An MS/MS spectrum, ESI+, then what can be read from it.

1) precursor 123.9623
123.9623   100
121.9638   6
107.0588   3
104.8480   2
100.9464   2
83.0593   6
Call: Reads as inorganic or metal-containing ion. A better scan would help confirm this. Estimated probability 0.71. Retention time: 10.1 min.

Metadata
Sample origin: Homo sapiens
Acquired on: maXis
Study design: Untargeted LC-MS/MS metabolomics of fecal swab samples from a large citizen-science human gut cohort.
Clinical group: healthy
Extract: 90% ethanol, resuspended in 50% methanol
Material: feces
Study: AmericanGut3K dataset
